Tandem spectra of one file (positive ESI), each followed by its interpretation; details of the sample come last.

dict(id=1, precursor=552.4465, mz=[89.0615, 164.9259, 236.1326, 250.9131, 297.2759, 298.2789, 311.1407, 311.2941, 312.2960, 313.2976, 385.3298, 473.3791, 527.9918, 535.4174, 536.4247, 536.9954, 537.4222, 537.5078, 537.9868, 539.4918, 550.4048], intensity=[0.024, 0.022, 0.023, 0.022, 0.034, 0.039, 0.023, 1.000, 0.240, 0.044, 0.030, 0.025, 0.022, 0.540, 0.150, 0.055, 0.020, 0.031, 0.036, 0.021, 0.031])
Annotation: C29H62NO8+; most likely C29H58O8 as [M+NH4]+. No structure assigned. Much of the strong signal is not assigned to this ion. Elutes at 7.9 min.

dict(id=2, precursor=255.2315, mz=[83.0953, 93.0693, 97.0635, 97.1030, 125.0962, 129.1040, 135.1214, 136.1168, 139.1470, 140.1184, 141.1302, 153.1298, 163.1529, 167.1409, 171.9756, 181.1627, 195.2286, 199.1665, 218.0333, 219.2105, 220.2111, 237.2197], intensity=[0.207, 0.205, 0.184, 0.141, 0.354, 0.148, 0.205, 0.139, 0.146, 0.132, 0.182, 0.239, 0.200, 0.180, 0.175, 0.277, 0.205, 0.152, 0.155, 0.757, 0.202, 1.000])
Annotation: Neutral losses: H2O to 237.2197, 2 H2O to 219.2105. Ranked ion formulas (unconfirmed): C16H31O2+ (42% of fragment height). If C16H31O2+: main product ions: 237.2197 C16H29O+, 219.2105 C16H27+, 139.1470 C10H19+, 125.0962 C8H13O+, 97.1030 C7H13+, 97.0635 C6H9O+, 93.0693 C7H9+. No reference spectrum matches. Elutes at 7.1 min.

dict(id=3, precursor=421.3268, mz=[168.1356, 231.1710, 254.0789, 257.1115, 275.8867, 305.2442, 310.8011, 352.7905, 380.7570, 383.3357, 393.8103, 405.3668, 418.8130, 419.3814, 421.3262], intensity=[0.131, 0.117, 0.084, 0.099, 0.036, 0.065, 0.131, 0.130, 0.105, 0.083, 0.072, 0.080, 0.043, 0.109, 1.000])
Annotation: Best ion formula, uncertain: C24H46NaO4+. This ion alone may not settle the call. Elutes at 8.3 min.

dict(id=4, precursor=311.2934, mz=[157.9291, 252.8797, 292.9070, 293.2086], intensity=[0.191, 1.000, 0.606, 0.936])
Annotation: Best ion formula, uncertain: C20H39O2+. Possibly formed in the source. Much of the strong signal is not assigned to this ion. Elutes at 7.0 min.

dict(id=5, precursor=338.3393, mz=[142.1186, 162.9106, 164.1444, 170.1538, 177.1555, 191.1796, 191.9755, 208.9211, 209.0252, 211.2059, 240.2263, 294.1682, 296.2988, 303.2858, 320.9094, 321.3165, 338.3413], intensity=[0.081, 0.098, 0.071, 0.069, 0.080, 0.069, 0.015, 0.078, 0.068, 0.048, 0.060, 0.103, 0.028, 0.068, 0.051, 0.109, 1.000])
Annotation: Ion formula C22H44NO+; adduct and structure open. A better scan would help confirm this. Elutes at 8.4 min.

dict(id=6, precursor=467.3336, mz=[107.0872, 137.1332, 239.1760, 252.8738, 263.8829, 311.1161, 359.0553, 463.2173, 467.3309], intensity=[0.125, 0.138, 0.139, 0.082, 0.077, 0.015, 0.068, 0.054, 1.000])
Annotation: By mass alone: 137.1332 C10H17+, 107.0872 C8H11+. Formula: undetermined. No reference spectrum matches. Elutes at 8.1 min.

dict(id=7, precursor=317.3047, mz=[93.0555, 158.9652, 166.9705, 183.2094, 301.0765, 313.2056, 315.1765], intensity=[1.000, 0.212, 0.042, 0.113, 0.055, 0.172, 0.141], ion=["C3H9O3+", "", "", "C13H27+ (loss of C6H14O3)", "", "", ""])
Annotation: C19H41O3+; most likely C19H40O3 as [M+H]+. No structure assigned. (p = 0.70). Elutes at 7.6 min.

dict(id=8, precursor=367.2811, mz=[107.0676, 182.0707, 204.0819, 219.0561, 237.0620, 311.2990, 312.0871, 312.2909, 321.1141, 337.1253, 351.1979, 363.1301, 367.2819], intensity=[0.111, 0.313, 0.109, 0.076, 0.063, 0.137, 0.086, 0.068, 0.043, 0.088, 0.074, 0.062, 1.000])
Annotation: Best ion formula, uncertain: C20H40NaO4+. This ion alone may not settle the call. Elutes at 7.6 min.

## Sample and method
Species: Homo sapiens
Mass spectrometer: maXis
Extract: ethanol-water 1:1
Method: C18 reverse phase, ESI positive, maXis
Material: facial skin swab
Clinical group: healthy
Data set: Shiseido skin samples
